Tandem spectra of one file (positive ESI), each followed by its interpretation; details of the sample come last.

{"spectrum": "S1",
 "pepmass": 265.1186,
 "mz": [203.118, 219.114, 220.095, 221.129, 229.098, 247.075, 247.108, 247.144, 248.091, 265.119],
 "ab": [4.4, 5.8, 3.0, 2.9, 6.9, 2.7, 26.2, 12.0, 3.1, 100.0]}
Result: Ion formula probably C13H17N2O4+. Retention 0.7 min.
Fragment ions: 265.119: C13H17N2O4+ (precursor); 247.108: C13H15N2O3+ (H2O lost); 229.098: C13H13N2O2+ (2 H2O lost); 221.129: C12H17N2O2+ (CO2 lost); 203.118: C12H15N2O+ (CH2O3 lost)

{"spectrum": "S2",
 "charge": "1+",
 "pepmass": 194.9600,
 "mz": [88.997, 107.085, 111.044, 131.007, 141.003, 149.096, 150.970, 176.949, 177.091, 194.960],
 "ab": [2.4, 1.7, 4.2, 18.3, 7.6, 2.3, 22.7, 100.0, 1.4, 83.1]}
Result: Losses from the precursor: H2O to 176.949, CO2 to 150.970. Retention 0.2 min.

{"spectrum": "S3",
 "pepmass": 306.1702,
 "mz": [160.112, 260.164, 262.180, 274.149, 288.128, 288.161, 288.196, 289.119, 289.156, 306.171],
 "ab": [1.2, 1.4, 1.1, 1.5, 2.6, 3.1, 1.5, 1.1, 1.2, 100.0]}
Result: Composition C17H24NO4+; not identified further. This scan alone may not settle the call. Retention 0.7 min.

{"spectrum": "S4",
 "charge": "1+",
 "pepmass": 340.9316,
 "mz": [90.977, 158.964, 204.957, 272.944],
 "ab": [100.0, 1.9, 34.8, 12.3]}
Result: Likely inorganic or metal-containing ion. Retention 0.6 min.

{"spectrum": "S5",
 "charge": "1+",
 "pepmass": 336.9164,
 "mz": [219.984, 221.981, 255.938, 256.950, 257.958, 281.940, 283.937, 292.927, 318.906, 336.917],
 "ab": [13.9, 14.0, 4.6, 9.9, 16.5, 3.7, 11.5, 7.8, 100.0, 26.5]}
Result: Composition C13H7Cl4O2+; not identified further. What was isolated is the M+2 isotope of that ion. Retention 0.1 min.

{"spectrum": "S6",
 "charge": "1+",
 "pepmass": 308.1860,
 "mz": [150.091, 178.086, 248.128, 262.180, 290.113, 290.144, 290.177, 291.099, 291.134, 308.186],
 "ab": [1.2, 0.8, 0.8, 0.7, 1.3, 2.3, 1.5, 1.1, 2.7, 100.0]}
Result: Composition C17H26NO4+; not identified further. This scan alone may not settle the call. Retention 0.7 min.

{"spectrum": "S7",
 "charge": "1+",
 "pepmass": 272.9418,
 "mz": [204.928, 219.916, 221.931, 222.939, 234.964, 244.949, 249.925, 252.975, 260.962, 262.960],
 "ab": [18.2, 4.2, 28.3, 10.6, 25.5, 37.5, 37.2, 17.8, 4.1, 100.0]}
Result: Likely inorganic or metal-containing ion. Retention 0.5 min.

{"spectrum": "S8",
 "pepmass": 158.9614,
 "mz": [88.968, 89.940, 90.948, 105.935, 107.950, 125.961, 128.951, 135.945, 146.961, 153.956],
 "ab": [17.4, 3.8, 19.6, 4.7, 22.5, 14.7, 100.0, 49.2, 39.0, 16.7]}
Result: Likely inorganic or metal-containing ion. Retention 0.5 min.

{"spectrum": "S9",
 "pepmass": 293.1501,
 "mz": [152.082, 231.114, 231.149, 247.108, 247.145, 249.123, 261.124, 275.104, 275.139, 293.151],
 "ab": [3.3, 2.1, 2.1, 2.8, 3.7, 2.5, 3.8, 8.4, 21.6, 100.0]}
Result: C15H21N2O4+; most likely C15H20N2O4 as [M+H]+. No structure assigned. This scan alone may not settle the call. Retention 0.7 min.
Fragment ions: 293.151: C15H21N2O4+ (precursor); 275.139: C15H19N2O3+ (H2O lost); 261.124: C14H17N2O3+ (CH4O lost); 249.123: C13H17N2O3+ (C2H4O lost); 247.145: C14H19N2O2+ (CH2O2 lost); 247.108: C13H15N2O3+ (C2H6O lost); 231.149: C14H19N2O+ (CH2O3 lost); 231.114: C13H15N2O2+ (C2H6O2 lost)

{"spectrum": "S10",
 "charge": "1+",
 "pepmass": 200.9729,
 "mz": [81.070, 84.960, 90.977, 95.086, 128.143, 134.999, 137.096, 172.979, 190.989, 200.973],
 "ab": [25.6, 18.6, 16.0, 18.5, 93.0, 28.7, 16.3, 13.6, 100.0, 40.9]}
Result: Reads as calcium adduct ion (CaC8H3NO3+). Retention 0.6 min.

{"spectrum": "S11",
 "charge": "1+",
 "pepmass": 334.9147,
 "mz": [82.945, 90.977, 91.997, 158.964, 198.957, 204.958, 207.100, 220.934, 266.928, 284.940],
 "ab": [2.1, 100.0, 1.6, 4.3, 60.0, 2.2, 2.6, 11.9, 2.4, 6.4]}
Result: Likely inorganic or metal-containing ion. Retention 0.6 min.

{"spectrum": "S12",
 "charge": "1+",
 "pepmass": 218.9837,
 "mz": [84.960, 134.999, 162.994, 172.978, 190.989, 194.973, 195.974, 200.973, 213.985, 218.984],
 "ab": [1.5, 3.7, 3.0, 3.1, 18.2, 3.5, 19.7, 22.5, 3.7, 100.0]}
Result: Likely inorganic or metal-containing ion. Retention 0.6 min.

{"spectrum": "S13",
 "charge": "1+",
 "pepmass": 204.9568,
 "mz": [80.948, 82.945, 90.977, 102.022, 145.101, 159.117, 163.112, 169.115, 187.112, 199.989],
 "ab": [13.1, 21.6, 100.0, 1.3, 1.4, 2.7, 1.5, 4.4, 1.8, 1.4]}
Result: Likely inorganic or metal-containing ion. Retention 0.6 min.

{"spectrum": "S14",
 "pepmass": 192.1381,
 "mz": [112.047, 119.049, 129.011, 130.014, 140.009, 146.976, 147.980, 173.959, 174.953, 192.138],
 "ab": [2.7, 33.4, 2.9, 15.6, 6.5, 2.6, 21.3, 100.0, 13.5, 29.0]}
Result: Composition C12H18NO+; not identified further. This scan alone may not settle the call. Much of the strong signal is not assigned to this ion. Retention 0.1 min.

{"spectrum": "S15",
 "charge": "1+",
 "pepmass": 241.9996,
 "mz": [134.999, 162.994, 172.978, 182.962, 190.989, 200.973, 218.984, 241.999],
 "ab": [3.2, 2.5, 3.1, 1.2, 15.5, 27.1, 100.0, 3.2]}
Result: Likely inorganic or metal-containing ion. Retention 0.6 min.

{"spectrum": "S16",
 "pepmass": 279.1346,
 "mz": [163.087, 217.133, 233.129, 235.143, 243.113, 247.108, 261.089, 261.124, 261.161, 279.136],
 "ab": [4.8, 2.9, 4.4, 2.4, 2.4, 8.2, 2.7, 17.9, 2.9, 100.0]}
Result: C14H19N2O4+; most likely C14H18N2O4 as [M+H]+. No structure assigned. Retention 0.7 min.
Fragment ions: 279.136: C14H19N2O4+ (precursor); 261.124: C14H17N2O3+ (H2O lost); 247.108: C13H15N2O3+ (CH4O lost); 243.113: C14H15N2O2+ (2 H2O lost); 235.143: C13H19N2O2+ (CO2 lost); 233.129: C13H17N2O2+ (CH2O2 lost); 217.133: C13H17N2O+ (CH2O3 lost); 163.087: C9H11N2O+ (C5H8O3 lost)

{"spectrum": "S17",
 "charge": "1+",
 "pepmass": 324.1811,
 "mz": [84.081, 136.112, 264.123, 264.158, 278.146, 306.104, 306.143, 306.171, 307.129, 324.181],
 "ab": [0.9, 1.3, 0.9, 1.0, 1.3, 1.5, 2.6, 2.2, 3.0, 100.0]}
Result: Ion formula probably C17H26NO5+. This scan alone may not settle the call. Retention 0.7 min.

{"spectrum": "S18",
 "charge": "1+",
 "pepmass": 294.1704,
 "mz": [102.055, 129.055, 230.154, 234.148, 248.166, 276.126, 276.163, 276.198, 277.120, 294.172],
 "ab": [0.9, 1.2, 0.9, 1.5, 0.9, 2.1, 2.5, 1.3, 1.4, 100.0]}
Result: Composition C16H24NO4+; not identified further. Retention 0.7 min.

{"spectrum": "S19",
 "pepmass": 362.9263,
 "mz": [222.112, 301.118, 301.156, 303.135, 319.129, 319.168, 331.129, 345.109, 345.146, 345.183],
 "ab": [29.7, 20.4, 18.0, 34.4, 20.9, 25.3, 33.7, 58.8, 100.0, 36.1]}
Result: Likely inorganic or metal-containing ion. This scan alone may not settle the call. Retention 0.6 min.

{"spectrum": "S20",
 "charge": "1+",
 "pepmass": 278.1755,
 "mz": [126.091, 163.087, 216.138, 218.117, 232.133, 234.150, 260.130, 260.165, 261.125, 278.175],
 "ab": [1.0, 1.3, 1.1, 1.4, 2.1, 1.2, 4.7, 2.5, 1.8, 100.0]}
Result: Ion formula probably C16H24NO3+. Retention 0.7 min.
Fragment ions: 278.175: C16H24NO3+ (precursor); 260.165: C16H22NO2+ (H2O lost); 232.133: C14H18NO2+ (C2H6O lost); 218.117: C13H16NO2+ (C3H8O lost); 216.138: C14H18NO+ (C2H6O2 lost); 126.091: C7H12NO+ (C9H12O2 lost)

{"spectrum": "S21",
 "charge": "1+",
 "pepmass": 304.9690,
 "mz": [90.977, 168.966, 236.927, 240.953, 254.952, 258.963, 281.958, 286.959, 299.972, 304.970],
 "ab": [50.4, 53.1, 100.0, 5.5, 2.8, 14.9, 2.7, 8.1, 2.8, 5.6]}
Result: Likely inorganic or metal-containing ion. Retention 0.6 min.

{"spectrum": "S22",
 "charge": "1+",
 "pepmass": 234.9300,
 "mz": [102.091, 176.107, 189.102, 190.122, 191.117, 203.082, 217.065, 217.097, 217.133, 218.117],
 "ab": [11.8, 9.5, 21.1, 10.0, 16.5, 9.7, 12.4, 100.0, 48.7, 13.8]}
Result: No annotation. Retention 0.6 min.

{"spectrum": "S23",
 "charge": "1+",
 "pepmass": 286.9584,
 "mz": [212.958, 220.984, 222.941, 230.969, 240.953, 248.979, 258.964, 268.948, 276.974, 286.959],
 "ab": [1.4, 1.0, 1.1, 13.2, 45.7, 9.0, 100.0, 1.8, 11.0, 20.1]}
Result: Likely inorganic or metal-containing ion. Retention 0.6 min.

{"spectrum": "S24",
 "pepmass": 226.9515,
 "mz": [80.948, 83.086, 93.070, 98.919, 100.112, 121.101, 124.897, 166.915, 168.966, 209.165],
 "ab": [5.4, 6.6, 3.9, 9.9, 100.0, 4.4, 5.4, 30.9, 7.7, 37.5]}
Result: Reads as salt cluster ion (C3H3O6Na4+). This scan alone may not settle the call. Retention 0.6 min.

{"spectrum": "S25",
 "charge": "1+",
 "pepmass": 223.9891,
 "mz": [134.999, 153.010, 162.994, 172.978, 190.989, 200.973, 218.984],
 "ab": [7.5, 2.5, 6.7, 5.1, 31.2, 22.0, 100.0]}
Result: Likely metal adduct ion. Retention 0.6 min.

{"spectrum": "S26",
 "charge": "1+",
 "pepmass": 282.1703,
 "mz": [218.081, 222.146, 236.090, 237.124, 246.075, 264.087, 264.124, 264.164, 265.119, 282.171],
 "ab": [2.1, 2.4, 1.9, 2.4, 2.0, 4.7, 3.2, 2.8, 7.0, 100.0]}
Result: Composition C15H24NO4+; not identified further. This scan alone may not settle the call. Retention 0.7 min.

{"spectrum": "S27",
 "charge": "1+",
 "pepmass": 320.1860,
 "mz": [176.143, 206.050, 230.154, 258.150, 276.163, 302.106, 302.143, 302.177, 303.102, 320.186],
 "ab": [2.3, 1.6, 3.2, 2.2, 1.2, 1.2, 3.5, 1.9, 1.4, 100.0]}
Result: Ion formula probably C18H26NO4+. Retention 0.7 min.

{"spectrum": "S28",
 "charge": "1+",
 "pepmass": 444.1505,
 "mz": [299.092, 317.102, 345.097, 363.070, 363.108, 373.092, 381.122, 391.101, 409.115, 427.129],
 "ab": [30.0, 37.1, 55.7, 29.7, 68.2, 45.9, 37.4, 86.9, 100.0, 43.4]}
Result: C19H26NO11+; most likely C19H22O11 as [M+NH4]+. No structure assigned. Retention 0.7 min.
Fragment ions: 373.092: C19H17O8+ (H9NO3 lost); 363.108: C18H19O8+ (CH7NO3 lost); 345.097: C18H17O7+ (CH9NO4 lost); 317.102: C17H17O6+ (C2H9NO5 lost); 299.092: C17H15O5+ (C2H11NO6 lost)

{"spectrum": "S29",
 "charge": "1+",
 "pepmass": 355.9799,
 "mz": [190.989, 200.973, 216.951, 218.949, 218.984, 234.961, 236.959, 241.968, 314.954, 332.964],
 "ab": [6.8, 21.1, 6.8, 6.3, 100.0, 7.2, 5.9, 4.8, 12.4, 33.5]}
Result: Likely inorganic or metal-containing ion. Retention 0.6 min.

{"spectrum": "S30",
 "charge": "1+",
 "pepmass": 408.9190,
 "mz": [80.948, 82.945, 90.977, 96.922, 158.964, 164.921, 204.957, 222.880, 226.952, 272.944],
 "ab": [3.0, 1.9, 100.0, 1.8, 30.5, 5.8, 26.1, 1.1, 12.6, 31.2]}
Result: Likely inorganic or metal-containing ion. Retention 0.6 min.

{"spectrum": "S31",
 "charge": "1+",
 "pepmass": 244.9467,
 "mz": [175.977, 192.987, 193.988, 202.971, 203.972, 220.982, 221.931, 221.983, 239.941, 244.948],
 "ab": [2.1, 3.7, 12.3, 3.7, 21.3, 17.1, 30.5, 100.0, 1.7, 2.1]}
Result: Likely inorganic or metal-containing ion. Retention 0.5 min.

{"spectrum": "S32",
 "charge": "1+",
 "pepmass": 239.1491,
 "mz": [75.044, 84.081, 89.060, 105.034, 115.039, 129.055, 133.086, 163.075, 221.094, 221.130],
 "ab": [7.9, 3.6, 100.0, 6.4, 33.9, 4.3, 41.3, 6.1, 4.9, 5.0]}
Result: [M+H]+ of C10H22O6, probably pentaethylene glycol, OCCOCCOCCOCCOCCO. Likely class: Organooxygen compounds. Retention 0.7 min.
Ranked candidates for C10H22O6 [M+H]+: 0.85 pentaethylene glycol, OCCOCCOCCOCCOCCO; 0.15 not listed
Fragment ions: 133.086: C6H13O3+ (piece *CCOCCOCCO); 129.055: C6H9O3+ (C4H14O3 lost); 115.039: C5H7O3+ (C5H16O3 lost); 105.034: C7H5O+ (C3H18O5 lost); 89.060: C4H9O2+ (piece *CCOCCO); 75.044: C3H7O2+ (C7H16O4 lost)

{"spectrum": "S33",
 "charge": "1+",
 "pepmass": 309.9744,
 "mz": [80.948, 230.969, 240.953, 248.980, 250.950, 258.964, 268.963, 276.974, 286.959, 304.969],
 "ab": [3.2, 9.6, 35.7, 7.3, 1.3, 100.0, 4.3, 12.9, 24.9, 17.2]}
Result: Likely inorganic or metal-containing ion. Retention 0.6 min.

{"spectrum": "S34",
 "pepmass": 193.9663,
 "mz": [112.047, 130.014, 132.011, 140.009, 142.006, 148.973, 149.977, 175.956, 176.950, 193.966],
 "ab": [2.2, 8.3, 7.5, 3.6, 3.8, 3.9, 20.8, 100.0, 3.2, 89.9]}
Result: Reads as iron adduct ion (FeC7H6O3+). Retention 0.2 min.

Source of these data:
Source given for the study: environmental samples
Mass spectrometer: Q Exactive
Study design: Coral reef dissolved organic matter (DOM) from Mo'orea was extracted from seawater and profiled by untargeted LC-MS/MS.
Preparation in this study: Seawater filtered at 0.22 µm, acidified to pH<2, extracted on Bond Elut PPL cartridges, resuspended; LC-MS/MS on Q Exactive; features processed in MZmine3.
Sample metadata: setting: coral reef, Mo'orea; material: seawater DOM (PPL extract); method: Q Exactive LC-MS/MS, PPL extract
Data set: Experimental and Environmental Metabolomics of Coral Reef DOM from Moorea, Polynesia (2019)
